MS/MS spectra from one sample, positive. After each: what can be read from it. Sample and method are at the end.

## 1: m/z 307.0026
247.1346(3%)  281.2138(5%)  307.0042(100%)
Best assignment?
Composition C10H9ClN4NaO2S+; not identified further. Another ion of the same compound would help confirm this. tR 163 s.

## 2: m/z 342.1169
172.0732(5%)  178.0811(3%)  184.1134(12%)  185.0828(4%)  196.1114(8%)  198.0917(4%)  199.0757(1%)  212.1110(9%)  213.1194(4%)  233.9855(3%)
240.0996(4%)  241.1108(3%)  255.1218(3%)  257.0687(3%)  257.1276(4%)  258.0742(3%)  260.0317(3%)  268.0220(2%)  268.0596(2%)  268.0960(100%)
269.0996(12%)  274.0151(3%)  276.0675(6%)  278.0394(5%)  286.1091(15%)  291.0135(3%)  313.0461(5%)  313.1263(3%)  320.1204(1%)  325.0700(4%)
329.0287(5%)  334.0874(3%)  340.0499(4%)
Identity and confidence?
Formula candidates: C15H20NO8+ (score 0.43, explains 71%). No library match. tR 302 s.

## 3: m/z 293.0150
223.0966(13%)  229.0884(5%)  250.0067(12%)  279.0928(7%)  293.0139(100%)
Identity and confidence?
Composition C9H10N4NaO2S2+; not identified further. Another ion of the same compound would help confirm this. tR 146 s.

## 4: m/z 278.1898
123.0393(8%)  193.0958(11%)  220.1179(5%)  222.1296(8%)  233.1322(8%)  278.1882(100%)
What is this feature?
Best ion formula, uncertain: C20H24N+. tR 336 s.

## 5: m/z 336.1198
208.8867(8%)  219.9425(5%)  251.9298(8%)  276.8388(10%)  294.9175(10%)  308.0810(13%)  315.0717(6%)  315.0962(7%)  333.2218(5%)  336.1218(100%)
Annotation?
Best ion formula, uncertain: C18H19NNaO4+. Another ion of the same compound would help confirm this. tR 316 s.

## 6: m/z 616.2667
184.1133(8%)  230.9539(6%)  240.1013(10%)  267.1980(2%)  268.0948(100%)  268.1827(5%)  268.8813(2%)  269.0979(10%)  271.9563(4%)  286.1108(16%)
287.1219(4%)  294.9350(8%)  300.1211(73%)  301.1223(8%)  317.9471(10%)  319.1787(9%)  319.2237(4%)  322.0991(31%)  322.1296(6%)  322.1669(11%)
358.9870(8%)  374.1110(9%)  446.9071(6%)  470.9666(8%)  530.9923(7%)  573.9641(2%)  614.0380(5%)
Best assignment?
Likely formula C17H17NO4 ([2M+NH4]+, ion C34H38N3O8+). Another ion of the same compound would help confirm this. tR 279 s.
Peaks: m/z 184.1133 C13H14N+; m/z 240.1013 C15H14NO2+; m/z 287.1219 C12H19N2O6+; m/z 319.1787 C21H23N2O+; m/z 374.1110 C21H16N3O4+

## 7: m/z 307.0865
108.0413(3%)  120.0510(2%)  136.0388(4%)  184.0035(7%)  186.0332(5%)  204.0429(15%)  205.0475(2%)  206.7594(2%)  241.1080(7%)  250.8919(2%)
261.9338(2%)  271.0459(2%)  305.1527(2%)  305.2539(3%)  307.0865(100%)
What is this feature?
Likely formula C13H14N4O3S ([M+H]+, ion C13H15N4O3S+). Likely class: Benzene and substituted derivatives. A better scan would help confirm this. tR 146 s.
Ranked candidates for C13H14N4O3S [M+H]+: Cc1cc(C)nc(NS(=O)(=O)c2ccc(NC=O)cc2)n1, p=37%; formylsulfamethin, Cc1cc(NS(=O)(=O)c2ccc(NC=O)cc2)nc(C)n1, p=9%; C=Nc1ccc(S(=O)(=O)Nc2nc(C)cc(C)n2)cc1O (in silico), p=3%; none of these, p=51%
Peaks: m/z 136.0388 C7H6NO2+; m/z 186.0332 C6H8N3O2S+; m/z 204.0429 C6H10N3O3S+; m/z 241.1080 C13H13N4O+ (H2O2S lost); m/z 307.0865 C13H15N4O3S+ precursor

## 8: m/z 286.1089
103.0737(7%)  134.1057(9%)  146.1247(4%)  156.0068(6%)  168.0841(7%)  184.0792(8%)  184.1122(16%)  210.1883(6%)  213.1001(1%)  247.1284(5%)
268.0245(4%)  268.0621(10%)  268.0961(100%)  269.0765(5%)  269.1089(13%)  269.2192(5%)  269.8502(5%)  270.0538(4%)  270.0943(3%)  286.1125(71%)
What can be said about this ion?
Losses from the precursor: H2O to 268.0961. Formula candidates: C13H20NO4S+ (score 0.47, explains 54%). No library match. tR 273 s.

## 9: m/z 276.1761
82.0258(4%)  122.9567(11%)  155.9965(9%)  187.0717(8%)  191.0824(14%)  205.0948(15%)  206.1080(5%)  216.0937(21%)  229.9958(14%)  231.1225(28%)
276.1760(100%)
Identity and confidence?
Best ion formula, uncertain: C20H22N+. tR 241 s.

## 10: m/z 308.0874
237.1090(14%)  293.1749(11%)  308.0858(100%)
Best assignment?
Composition C16H15NNaO4+; not identified further. Another ion of the same compound would help confirm this. tR 273 s.

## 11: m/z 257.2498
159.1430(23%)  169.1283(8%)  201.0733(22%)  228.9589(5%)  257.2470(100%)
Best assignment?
Best ion formula, uncertain: C16H33O2+. A better scan would help confirm this. tR 198 s.

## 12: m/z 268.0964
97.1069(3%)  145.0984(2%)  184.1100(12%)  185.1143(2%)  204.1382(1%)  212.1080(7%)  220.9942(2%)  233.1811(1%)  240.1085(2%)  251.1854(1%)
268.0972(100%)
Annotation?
Best ion formula, uncertain: C16H14NO3+. tR 278 s.
Ranked candidates for C16H15NO4 [M+H-H2O]+: Coumarin 343, O=C(O)c1cc2cc3c4c(c2oc1=O)CCCN4CCC3, p=50%; none of these, p=50%
Peaks: m/z 184.1100 C13H14N+ (C3O3 lost); m/z 212.1080 C14H14NO+ (C2O2 lost); m/z 268.0972 C16H14NO3+ precursor

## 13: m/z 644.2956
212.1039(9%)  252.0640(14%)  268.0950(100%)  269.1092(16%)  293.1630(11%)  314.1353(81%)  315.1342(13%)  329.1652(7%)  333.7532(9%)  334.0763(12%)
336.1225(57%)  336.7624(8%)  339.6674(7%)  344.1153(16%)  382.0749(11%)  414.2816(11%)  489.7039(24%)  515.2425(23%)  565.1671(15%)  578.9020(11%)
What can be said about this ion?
[2M+NH4]+ of C18H19NO4; best candidate, uncertain: Coumarin 314, CCOC(=O)c1cc2cc3c4c(c2oc1=O)CCCN4CCC3. Another ion of the same compound would help confirm this. tR 305 s.
Peaks: m/z 252.0640 C15H10NO3+; m/z 268.0950 C16H14NO3+; m/z 293.1630 C19H21N2O+; m/z 329.1652 C22H21N2O+; m/z 336.1225 C20H18NO4+; m/z 414.2816 C29H36NO+

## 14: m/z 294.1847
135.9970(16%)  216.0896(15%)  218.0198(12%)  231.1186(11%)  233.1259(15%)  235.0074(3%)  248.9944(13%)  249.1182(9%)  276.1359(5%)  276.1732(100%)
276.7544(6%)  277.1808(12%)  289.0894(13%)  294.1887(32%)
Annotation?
Best ion formula, uncertain: C20H24NO+. A better scan would help confirm this. tR 226 s.
Ranked candidates for C20H23NO [M+H]+: E-10-Hydroxyamitriptyline, CN(C)CCC=C1c2ccccc2CC(O)c2ccccc21, p=29%; none of these, p=71%
Peaks: m/z 231.1186 C18H15+ (C2H9NO lost); m/z 276.1732 C20H22N+ (H2O lost)

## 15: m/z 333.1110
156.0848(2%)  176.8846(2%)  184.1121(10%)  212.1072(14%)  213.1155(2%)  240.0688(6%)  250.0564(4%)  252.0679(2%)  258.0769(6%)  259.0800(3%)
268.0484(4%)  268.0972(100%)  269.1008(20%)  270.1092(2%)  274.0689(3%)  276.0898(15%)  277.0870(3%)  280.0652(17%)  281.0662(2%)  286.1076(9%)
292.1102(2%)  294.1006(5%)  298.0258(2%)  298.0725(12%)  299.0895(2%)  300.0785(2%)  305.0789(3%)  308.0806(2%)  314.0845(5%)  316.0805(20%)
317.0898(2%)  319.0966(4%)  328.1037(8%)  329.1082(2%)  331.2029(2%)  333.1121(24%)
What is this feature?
Likely metal adduct ion. tR 303 s.

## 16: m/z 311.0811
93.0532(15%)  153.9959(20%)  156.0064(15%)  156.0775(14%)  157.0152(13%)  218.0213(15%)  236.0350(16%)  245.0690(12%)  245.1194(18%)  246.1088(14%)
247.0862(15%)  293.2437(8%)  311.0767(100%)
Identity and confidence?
[M+H]+ of C12H14N4O4S; a weak lead is Sulfadimethoxine, COc1cc(NS(=O)(=O)c2ccc(N)cc2)nc(OC)n1 or something close to it. Likely class: Benzene and substituted derivatives. tR 211 s.
Ranked candidates for C12H14N4O4S [M+H]+: Sulfadimethoxine, COc1cc(NS(=O)(=O)c2ccc(N)cc2)nc(OC)n1, p=34%; Sulfadoxine, COc1ncnc(NS(=O)(=O)c2ccc(N)cc2)c1OC, p=11%; sulphamoprine, COc1cc(OC)nc(NS(=O)(=O)c2ccc(N)cc2)n1, p=4%; none of these, p=51%
Peaks: m/z 93.0532 C3H9O3+; m/z 153.9959 C6H4NO2S+; m/z 236.0350 C11H10NO3S+ (CH5N3O lost); m/z 245.0690 C8H13N4O3S+ (C4H2O lost); m/z 311.0767 C12H15N4O4S+ precursor

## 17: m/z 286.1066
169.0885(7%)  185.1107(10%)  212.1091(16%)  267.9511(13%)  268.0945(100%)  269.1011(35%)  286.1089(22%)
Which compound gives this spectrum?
[M+H]+ of C16H15NO4; a weak lead is Coumarin 343, O=C(O)c1cc2cc3c4c(c2oc1=O)CCCN4CCC3 or something close to it. Likely class: Coumarins and derivatives. tR 302 s.
Ranked candidates for C16H15NO4 [M+H]+: Coumarin 343, O=C(O)c1cc2cc3c4c(c2oc1=O)CCCN4CCC3, p=48%; none of these, p=52%
Peaks: m/z 268.0945 C16H14NO3+ (H2O lost); m/z 286.1089 C16H16NO4+ precursor

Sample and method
Acquired on: maXis
Preparation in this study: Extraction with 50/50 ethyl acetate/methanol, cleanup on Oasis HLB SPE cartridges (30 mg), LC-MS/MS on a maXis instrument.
Run type: pooled QC
Data set: Staphylococcus aureus with Solid Phase Extraction
